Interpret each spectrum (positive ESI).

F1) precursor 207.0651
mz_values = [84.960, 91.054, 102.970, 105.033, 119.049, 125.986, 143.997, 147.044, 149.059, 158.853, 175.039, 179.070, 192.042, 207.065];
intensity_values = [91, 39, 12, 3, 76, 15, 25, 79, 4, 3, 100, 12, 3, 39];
label = ["", "C7H7+", "", "", "C8H7O+", "", "", "C9H7O2+", "", "", "C10H7O3+", "C10H11O3+", "", "C11H11O4+ (precursor)"]
Call: [M+H-H2O]+ of C11H12O5; best candidate, uncertain: Sinapic acid, COc1cc(C=CC(=O)O)cc(OC)c1O. tR 3.9 min.
Possible structures for C11H12O5 [M+H-H2O]+ (probability): Sinapic acid, COc1cc(C=CC(=O)O)cc(OC)c1O, p=64%; other, p=36%

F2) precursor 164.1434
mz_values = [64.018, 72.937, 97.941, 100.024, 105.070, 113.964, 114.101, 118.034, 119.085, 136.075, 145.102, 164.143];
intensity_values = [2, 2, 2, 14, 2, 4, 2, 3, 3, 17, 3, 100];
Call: Composition C11H18N+; not identified further. A better scan would help confirm this. tR 3.9 min.

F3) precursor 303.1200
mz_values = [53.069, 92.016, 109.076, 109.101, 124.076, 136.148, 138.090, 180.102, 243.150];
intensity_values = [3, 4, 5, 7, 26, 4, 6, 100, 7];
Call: Ion formula probably C15H20NaO5+. This ion alone may not settle the call. Some main peaks are unassigned, so the spectrum may be mixed. tR 4.2 min.

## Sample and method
Organism: Rattus
Acquired on: Q Exactive
Study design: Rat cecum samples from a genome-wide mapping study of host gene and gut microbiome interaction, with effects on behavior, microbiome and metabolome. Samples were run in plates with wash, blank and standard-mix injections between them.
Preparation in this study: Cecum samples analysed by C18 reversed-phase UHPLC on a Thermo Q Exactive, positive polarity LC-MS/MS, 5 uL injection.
Material: cecum
Method: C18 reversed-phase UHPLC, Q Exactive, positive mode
Study: SEED - Rat Cecum
Keywords: SEED, CMI, rat, cecum
